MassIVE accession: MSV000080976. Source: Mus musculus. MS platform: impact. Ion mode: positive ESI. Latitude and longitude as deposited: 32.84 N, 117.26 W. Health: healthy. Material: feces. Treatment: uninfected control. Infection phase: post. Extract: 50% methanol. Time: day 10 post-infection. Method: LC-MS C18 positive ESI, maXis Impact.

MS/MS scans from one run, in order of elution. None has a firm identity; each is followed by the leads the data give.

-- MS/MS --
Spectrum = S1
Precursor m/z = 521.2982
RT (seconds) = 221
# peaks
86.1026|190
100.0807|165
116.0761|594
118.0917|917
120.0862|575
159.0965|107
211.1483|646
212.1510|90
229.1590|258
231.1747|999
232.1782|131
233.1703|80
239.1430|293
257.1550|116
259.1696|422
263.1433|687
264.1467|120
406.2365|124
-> Best ion formula, uncertain: C26H41N4O7+. (p = 0.51).
Peak assignments: 211.1483: C16H19+ | 229.1590: C16H21O+ | 231.1747: C16H23O+ | 257.1550: C17H21O2+ | 259.1696: C17H23O2+ | 406.2365: C21H32N3O5+

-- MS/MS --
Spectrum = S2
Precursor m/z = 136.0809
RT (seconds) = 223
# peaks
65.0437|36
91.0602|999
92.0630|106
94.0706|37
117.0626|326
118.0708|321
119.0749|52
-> Losses from the precursor: H2O to 118.0708, CH3NO to 91.0602.

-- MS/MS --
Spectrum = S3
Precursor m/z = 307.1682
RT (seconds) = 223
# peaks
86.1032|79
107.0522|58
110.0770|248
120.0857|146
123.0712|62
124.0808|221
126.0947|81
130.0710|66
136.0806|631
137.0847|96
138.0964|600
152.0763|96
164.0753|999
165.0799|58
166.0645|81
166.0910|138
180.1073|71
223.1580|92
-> Best ion formula, uncertain: C16H23N2O4+. This scan alone may not settle the call. Some main peaks are unassigned, so the spectrum may be mixed.

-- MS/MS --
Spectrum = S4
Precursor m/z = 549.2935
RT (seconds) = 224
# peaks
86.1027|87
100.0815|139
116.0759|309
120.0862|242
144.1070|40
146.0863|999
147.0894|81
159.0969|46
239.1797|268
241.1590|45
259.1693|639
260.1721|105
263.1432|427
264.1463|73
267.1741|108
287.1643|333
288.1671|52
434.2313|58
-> Best ion formula, uncertain: C27H41N4O8+. (p = 0.63).
Peak assignments: 239.1797: C18H23+ | 241.1590: C17H21O+ | 434.2313: C22H32N3O6+

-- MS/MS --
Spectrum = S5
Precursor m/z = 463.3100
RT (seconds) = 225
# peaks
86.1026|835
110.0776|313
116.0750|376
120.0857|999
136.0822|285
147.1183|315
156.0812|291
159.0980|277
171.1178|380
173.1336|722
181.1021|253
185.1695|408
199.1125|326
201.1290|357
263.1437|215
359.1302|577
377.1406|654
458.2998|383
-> Fragments with one fitting formula: 147.1183 C11H15+.

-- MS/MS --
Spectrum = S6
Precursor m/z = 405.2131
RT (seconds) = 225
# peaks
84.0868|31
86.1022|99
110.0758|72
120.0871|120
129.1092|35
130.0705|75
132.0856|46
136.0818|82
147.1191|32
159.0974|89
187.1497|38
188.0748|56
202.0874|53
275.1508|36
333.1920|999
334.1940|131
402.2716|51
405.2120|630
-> Likely formula C17H34O9 ([M+Na]+, ion C17H34NaO9+). (p = 0.81).
Chance of each structure for C17H34O9 [M+Na]+: CCOCCOCCOCCOCCOCCOCCOCCC(=O)O 0.24 | not listed 0.76

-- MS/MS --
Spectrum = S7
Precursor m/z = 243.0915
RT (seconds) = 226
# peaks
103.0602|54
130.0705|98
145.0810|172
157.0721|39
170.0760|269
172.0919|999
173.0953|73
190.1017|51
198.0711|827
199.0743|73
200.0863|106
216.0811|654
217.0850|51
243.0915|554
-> [M+H]+ of C12H10N4O2, probably lumichrome, Cc1cc2nc3[nH]c(=O)[nH]c(=O)c3nc2cc1C. Some main peaks are unassigned, so the spectrum may be mixed.

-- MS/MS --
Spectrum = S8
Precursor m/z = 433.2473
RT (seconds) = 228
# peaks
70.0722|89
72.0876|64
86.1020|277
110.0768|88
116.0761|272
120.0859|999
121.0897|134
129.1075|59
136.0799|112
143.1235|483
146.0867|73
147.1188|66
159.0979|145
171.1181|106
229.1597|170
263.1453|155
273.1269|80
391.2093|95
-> Best ion formula, uncertain: C22H33N4O5+.

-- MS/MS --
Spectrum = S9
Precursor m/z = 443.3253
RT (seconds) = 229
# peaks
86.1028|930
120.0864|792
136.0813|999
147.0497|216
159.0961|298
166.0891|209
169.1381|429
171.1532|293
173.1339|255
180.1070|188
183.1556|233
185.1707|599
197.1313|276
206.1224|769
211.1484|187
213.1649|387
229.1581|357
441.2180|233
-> Fragments with one fitting formula: 173.1339 C13H17+.

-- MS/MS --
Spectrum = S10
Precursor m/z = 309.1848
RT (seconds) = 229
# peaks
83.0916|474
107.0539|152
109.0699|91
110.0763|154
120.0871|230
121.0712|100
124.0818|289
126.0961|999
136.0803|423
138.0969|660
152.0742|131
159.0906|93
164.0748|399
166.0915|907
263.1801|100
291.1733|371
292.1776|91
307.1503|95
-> Losses from the precursor: H2O to 291.1733.

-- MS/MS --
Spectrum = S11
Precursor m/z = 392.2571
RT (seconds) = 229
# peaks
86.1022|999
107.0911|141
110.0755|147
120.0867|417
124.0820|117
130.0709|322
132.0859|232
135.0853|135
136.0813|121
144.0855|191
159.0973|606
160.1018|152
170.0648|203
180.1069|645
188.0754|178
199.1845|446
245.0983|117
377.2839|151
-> Likely formula C21H33N3O4 ([M+H]+, ion C21H34N3O4+). Some main peaks are unassigned, so the spectrum may be mixed.

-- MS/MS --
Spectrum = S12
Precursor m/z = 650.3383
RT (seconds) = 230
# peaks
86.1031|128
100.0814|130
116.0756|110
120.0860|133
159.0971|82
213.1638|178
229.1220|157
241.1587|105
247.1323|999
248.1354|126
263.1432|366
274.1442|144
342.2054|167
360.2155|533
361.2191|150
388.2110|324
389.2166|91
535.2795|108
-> Likely formula C31H47N5O10 ([M+H]+, ion C31H48N5O10+). (p = 0.78).
Peak assignments: 213.1638: C16H21+ | 274.1442: C16H20NO3+ | 360.2155: C16H30N3O6+ | 535.2795: C26H39N4O8+

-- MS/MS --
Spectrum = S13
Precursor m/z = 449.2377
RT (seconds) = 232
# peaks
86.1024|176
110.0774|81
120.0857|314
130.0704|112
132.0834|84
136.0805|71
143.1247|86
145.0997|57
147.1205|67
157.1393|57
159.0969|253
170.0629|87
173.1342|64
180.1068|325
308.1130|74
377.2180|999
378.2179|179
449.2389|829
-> Fragments with one fitting formula: 173.1342 C13H17+.

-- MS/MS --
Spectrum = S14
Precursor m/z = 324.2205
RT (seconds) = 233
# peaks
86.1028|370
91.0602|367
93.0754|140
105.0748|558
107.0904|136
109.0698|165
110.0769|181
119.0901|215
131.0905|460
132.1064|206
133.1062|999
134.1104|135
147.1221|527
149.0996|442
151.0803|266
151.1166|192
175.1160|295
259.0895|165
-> Best ion formula, uncertain: C18H30NO4+. Some main peaks are unassigned, so the spectrum may be mixed.

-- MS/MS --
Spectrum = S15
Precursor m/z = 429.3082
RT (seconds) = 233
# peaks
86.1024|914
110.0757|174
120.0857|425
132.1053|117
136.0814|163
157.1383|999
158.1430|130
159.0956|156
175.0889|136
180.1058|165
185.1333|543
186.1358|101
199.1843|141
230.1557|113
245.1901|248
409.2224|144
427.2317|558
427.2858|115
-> Likely formula C21H40N4O5 ([M+H]+, ion C21H41N4O5+). Some main peaks are unassigned, so the spectrum may be mixed.

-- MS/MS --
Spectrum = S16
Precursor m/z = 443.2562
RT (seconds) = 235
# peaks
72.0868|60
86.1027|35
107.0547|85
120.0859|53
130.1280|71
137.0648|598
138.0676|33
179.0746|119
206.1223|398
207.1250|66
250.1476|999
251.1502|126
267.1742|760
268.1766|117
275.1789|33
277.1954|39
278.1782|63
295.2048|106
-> Likely formula C25H34N2O5 ([M+H]+, ion C25H35N2O5+). This scan alone may not settle the call. (p = 0.75).
Peak assignments: 278.1782: C16H24NO3+
Chance of each structure for C25H34N2O5 [M+H]+: O=C(CCc1ccc(O)cc1)NCCCN(CCCCO)C(=O)CCc1ccc(O)cc1 (in silico) 0.13 | not listed 0.87

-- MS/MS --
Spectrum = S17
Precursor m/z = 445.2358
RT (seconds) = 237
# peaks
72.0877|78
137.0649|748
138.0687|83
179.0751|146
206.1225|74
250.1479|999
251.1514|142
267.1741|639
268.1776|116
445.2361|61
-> Tentatively JBIR-94, COc1cc(CCC(=O)NCCCCNC(=O)CCc2ccc(O)c(OC)c2)ccc1O (C24H32N2O6, [M+H]+). (p = 0.67).
Chance of each structure for C24H32N2O6 [M+H]+: JBIR-94, COc1cc(CCC(=O)NCCCCNC(=O)CCc2ccc(O)c(OC)c2)ccc1O 0.67 | not listed 0.33

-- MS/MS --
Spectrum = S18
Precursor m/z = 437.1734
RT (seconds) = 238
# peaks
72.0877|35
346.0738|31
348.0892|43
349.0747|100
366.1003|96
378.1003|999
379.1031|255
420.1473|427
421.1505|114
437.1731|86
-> Losses from the precursor: NH3 to 420.1473, C3H9N to 378.1003. Candidate ion formulas, none certain: C16H29N4O8S+ (94% of fragment height).

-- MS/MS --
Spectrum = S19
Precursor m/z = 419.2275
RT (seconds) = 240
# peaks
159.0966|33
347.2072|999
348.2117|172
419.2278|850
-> Likely formula C18H36O9 ([M+Na]+, ion C18H36NaO9+). Class: Carboxylic acids and derivatives. (p = 0.89).
Chance of each structure for C18H36O9 [M+Na]+: CCCOCCOCCOCCOCCOCCOCCOCCC(=O)O 0.06 | O=C(O)CCOCCCOCCCOCCCOCCCOCC(O)CO (in silico) 0.04 | CC(C)OCCOCCOCCOCCOCCOCCOCCC(=O)O 0.04 | COCCOCCOCCOCCOCCCOCCCOCCC(=O)O (in silico) 0.03 | not listed 0.83

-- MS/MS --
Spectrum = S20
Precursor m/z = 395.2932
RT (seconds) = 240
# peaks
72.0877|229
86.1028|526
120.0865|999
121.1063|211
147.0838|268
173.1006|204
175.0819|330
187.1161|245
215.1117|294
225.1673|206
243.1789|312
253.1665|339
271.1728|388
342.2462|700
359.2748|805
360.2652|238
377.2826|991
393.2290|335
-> Likely formula C22H38N2O4 ([M+H]+, ion C22H39N2O4+). Some main peaks are unassigned, so the spectrum may be mixed.

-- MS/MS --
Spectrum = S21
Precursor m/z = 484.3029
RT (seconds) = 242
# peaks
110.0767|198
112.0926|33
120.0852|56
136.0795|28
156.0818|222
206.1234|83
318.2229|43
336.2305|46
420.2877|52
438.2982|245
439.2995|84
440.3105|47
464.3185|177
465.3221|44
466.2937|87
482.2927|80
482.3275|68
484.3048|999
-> Losses from the precursor: H2O to 466.2937, CO2 to 440.3105, CH2O2 to 438.2982, CH2O2 + H2O to 420.2877. Fragments with one fitting formula: 156.0818 C11H10N+.

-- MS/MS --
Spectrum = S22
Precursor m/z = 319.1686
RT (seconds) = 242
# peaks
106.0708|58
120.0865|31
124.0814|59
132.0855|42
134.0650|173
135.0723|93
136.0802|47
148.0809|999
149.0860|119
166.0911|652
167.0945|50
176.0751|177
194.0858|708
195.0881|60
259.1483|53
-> Ion formula C17H23N2O4+; adduct and structure open. This scan alone may not settle the call. Some main peaks are unassigned, so the spectrum may be mixed.

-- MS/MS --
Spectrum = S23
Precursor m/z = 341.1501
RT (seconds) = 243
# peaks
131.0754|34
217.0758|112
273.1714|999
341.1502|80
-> Ion formula C17H22N2NaO4+; adduct and structure open. This ion alone may not settle the call. Some main peaks are unassigned, so the spectrum may be mixed.

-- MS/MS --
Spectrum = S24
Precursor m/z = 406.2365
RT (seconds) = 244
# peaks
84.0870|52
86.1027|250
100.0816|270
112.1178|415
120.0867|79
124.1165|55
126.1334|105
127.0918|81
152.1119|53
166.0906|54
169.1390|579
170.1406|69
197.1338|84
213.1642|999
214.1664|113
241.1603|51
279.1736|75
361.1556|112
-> Best ion formula, uncertain: C21H32N3O5+. This scan alone may not settle the call. Some main peaks are unassigned, so the spectrum may be mixed.

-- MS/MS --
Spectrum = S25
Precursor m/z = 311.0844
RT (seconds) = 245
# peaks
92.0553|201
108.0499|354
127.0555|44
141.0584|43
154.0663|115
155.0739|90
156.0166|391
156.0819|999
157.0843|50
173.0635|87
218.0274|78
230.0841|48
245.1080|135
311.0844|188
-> [M+H]+ of C12H14N4O4S, probably Sulfadimethoxine, COc1cc(NS(=O)(=O)c2ccc(N)cc2)nc(OC)n1. (p = 0.78).
Peak assignments: 108.0499: C3H10NOS+ | 127.0555: C10H7+ | 156.0819: C11H10N+ | 173.0635: C8H13O2S+ | 218.0274: C11H8NO2S+ (loss of CH7N3O2) | 311.0844: C12H15N4O4S+ precursor
Chance of each structure for C12H14N4O4S [M+H]+: Sulfadimethoxine, COc1cc(NS(=O)(=O)c2ccc(N)cc2)nc(OC)n1 0.78 | sulphamoprine, COc1cc(OC)nc(NS(=O)(=O)c2ccc(N)cc2)n1 0.09 | Sulfadoxine, COc1ncnc(NS(=O)(=O)c2ccc(N)cc2)c1OC 0.05 | not listed 0.08
